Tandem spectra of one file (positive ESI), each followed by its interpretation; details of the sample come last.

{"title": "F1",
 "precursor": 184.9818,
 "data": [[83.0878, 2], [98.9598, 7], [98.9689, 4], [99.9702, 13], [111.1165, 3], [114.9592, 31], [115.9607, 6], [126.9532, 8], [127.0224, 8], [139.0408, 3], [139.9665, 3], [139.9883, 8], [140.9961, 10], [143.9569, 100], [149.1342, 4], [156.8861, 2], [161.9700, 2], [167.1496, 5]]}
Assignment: Reads as inorganic or metal-containing ion. Observed at 18.2 min.

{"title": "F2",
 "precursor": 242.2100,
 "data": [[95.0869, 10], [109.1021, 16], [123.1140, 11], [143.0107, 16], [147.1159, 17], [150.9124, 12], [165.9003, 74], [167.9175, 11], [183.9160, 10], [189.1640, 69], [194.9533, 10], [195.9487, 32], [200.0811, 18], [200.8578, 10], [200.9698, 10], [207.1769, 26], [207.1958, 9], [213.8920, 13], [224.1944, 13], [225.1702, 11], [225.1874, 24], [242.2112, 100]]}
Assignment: Best ion formula, uncertain: C14H28NO2+. Observed at 18.4 min.

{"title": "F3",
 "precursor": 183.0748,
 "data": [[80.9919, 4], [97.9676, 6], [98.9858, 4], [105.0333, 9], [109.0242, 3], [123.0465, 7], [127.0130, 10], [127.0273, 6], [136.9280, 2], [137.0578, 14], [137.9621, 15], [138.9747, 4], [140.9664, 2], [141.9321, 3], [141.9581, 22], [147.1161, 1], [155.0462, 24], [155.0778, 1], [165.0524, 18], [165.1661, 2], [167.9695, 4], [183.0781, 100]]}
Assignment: Mass differences fit C4H8 to 127.0130. Observed at 18.4 min.

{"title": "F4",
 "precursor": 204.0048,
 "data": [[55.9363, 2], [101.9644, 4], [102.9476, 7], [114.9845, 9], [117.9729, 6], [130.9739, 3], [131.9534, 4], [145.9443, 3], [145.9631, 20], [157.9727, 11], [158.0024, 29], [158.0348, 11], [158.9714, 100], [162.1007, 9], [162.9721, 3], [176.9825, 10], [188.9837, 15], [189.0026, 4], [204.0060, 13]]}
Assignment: Reads as inorganic or metal-containing ion. Observed at 18.4 min.

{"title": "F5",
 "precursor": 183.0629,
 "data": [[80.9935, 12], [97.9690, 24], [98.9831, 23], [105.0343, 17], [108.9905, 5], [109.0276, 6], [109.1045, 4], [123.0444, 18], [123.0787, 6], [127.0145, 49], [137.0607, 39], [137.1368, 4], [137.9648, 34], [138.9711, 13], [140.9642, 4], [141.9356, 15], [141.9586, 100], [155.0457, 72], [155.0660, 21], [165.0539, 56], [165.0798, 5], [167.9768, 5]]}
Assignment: Best ion formula, uncertain: C7H12NaO4+. Observed at 18.4 min.

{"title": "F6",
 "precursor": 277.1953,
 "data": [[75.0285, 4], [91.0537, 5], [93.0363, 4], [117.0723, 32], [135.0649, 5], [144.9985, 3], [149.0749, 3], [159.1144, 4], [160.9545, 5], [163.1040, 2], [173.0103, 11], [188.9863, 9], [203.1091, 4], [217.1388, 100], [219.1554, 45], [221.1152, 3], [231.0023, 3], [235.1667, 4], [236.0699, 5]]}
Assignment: Formula candidates: C13H29N2O2S+ (61% of fragment height). Observed at 18.2 min.

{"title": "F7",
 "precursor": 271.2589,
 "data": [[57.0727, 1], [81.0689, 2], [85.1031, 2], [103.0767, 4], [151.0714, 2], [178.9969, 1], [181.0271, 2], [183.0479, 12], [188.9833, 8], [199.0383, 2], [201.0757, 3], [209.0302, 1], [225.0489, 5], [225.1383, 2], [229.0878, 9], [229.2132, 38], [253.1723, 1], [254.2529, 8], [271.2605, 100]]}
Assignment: Mass differences fit C3H6 to 229.2132. Observed at 18.1 min.

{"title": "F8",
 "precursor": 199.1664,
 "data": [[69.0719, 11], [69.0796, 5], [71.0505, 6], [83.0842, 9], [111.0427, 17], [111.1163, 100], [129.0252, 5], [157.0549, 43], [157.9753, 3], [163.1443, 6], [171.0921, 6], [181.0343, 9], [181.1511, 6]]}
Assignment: Low-mass fragments fit 111.1163 C8H15+, 83.0842 C6H11+. Observed at 18.5 min.

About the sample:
Acquired on: TripleTOF 5600
Study design: Aspergillus sydowii was grown at optimal (1 M) and saturated (5.13 M) NaCl to study the metabolome under hypersaline stress. Culture supernatants were compared with their matching salt media controls without the fungus.
Run type: blank
Method: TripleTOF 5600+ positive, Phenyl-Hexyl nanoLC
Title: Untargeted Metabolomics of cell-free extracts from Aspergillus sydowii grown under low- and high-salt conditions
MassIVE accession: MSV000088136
